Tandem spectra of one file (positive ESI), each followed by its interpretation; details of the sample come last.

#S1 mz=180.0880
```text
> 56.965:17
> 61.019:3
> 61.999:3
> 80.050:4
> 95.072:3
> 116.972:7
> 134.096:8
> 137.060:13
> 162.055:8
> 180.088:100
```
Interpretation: By mass alone: 137.060 C8H9O2+, 134.096 C9H12N+. Formula: undetermined. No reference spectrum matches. Eluted at 33 s.

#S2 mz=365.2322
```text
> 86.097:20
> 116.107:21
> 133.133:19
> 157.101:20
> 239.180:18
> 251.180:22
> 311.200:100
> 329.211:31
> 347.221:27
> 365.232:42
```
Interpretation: Precursor loses H2O to 347.221, 2 H2O to 329.211, 3 H2O to 311.200. By mass alone: 157.101 C12H13+, 133.133 C6H17N2O+, 116.107 C6H14NO+, 86.097 C5H12N+. Possible markers: 86.097 (leucine or isoleucine immonium). Formula: undetermined. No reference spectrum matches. Eluted at 182 s.

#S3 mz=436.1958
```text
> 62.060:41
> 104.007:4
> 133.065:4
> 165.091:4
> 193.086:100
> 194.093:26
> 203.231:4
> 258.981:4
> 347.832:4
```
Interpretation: Candidate ion formulas, none certain: C22H30NO8+ 0.79. Assuming C22H30NO8+: main product ions: 193.086 C11H13O3+, 165.091 C10H13O2+. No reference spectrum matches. Eluted at 204 s.

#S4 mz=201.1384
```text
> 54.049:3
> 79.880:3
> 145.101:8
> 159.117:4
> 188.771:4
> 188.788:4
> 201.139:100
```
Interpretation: C13H17N2+; most likely C13H16N2 as [M+H]+. No structure assigned. Eluted at 240 s.

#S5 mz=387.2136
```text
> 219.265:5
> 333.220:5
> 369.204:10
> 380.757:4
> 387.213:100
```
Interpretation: C21H32NaO5+; most likely C21H32O5 as [M+Na]+. No structure assigned. Eluted at 276 s.

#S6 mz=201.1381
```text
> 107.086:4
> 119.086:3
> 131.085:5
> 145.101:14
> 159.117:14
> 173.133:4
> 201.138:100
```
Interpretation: C13H17N2+; most likely C13H16N2 as [M+H]+. No structure assigned. Eluted at 297 s.
Fragment ions: 107.086 = C8H11+ loss of C5H6N2; 119.086 = C9H11+ loss of C4H6N2; 131.085 = C10H11+ loss of C3H6N2; 145.101 = C11H13+ loss of C2H4N2; 159.117 = C12H15+ loss of CH2N2; 201.138 = C13H17N2+ precursor

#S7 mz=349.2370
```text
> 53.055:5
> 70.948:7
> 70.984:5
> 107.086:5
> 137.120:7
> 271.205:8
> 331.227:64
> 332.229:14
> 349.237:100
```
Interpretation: The ion is C21H33O4+. This scan alone may not settle the call. Eluted at 311 s.
Fragment ions: 107.086 = C8H11+; 271.205 = C19H27O+ loss of C2H6O3; 331.227 = C21H31O3+ loss of H2O; 349.237 = C21H33O4+ precursor

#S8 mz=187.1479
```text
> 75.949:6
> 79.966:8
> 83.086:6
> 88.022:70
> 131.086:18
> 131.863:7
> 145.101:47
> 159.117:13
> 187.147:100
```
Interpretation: The ion is C14H19+. Eluted at 329 s.

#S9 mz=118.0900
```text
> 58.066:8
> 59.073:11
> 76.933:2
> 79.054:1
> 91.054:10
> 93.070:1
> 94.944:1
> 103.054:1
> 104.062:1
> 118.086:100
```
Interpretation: Formula: undetermined. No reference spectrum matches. Eluted at 331 s.

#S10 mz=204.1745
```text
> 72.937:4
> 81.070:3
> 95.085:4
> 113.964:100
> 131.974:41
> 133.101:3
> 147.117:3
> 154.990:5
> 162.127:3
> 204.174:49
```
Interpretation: Ion formula probably C14H22N+. This ion alone may not settle the call. Much of the strong signal is not assigned to this ion. Eluted at 361 s.

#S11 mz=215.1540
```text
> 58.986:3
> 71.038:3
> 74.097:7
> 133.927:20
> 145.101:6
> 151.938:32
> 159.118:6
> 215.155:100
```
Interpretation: Reads as inorganic or metal-containing ion. This scan alone may not settle the call. Eluted at 401 s.

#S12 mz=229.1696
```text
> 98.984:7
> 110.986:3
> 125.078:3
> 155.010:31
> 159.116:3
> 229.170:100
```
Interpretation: Ion formula probably C15H21N2+. Eluted at 402 s.

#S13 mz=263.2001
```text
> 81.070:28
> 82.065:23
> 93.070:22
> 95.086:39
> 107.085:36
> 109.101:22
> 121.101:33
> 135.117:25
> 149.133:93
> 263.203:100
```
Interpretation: By mass alone: 149.133 C11H17+, 135.117 C10H15+, 121.101 C9H13+, 109.101 C8H13+, 107.085 C8H11+, 95.086 C7H11+, 93.070 C7H9+, 81.070 C6H9+. Formula: undetermined. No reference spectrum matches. Eluted at 406 s.

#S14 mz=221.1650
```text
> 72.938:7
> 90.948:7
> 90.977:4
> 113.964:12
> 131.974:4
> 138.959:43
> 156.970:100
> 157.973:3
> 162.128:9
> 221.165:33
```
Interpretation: Reads as inorganic or metal-containing ion. Eluted at 430 s.

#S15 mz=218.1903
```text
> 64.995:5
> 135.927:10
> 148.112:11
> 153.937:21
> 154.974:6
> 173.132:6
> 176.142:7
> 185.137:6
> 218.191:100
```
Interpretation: Ion formula probably C15H24N+. This scan alone may not settle the call. Eluted at 441 s.

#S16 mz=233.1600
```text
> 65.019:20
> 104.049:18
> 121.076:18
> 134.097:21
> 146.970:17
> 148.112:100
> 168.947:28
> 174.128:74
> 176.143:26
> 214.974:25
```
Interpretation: Formula: undetermined. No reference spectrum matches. Eluted at 452 s.

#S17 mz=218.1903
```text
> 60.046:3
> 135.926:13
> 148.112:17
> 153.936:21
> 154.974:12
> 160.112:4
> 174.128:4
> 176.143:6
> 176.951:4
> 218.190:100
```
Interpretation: Ion formula probably C15H24N+. This scan alone may not settle the call. Eluted at 488 s.

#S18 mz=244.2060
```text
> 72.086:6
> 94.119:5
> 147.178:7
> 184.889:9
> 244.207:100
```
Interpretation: The ion is C17H26N+. This scan alone may not settle the call. Eluted at 519 s.

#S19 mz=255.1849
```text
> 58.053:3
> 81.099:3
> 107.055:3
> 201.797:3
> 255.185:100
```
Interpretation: Ion formula probably C17H23N2+. Eluted at 521 s.

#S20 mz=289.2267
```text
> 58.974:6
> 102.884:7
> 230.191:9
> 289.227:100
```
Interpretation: Ion formula probably C18H29N2O+. Eluted at 523 s.

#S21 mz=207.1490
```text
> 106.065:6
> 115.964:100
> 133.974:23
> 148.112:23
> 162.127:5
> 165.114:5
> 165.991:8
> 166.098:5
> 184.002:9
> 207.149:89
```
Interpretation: Ion formula probably C12H19N2O+. The call may need more than this one scan. Eluted at 534 s.

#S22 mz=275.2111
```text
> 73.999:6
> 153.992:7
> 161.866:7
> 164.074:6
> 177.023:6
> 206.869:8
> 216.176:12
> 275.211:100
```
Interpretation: Ion formula probably C17H27N2O+. This scan alone may not settle the call. Eluted at 550 s.

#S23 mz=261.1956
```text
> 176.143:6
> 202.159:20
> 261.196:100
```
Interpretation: Ion formula probably C16H25N2O+. Eluted at 550 s.
Structure candidates for C16H24N2O [M+H]+, most likely first: 0.10 N-[2-(4-benzylpiperidin-1-yl)ethyl]acetamide, CC(=O)NCCN1CCC(Cc2ccccc2)CC1; 0.90 something else
Fragment ions: 176.143 = C12H18N+ loss of C4H7NO; 202.159 = C14H20N+ loss of C2H5NO; 261.196 = C16H25N2O+ precursor

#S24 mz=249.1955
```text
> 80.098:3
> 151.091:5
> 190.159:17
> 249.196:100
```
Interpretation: C15H25N2O+; most likely C15H24N2O as [M+H]+. No structure assigned. Eluted at 557 s.
Fragment ions: 190.159 = C13H20N+ loss of C2H5NO; 249.196 = C15H25N2O+ precursor

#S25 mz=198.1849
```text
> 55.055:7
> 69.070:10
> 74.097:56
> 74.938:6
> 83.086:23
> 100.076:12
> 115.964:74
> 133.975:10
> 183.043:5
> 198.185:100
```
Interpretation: C12H24NO+; most likely C12H23NO as [M+H]+. No structure assigned. Eluted at 560 s.
Structure candidates for C12H23NO [M+H]+, most likely first: 0.46 Azacyclotridecan-2-one, O=C1CCCCCCCCCCCN1; 0.05 2-cyclohexyl-N,N-diethylacetamide, CCN(CC)C(=O)CC1CCCCC1; 0.49 something else
Fragment ions: 55.055 = C4H7+; 69.070 = C5H9+; 74.097 = C4H12N+; 83.086 = C6H11+; 100.076 = C5H10NO+ loss of C7H14; 198.185 = C12H24NO+ precursor

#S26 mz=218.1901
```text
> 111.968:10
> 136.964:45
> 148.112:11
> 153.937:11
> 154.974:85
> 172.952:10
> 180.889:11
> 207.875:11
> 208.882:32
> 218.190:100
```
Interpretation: Reads as inorganic or metal-containing ion. Eluted at 719 s.

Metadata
Organism or sample type: Rattus norvegicus
MS platform: Q Exactive
Study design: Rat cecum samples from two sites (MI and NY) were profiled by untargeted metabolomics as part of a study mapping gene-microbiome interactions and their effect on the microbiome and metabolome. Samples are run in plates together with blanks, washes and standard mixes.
Setting: site MI
Material: cecum
Extract: 50% MeOH
Method: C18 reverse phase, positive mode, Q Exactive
Project: CMI - SEED - Cecum Metabolomics
MassIVE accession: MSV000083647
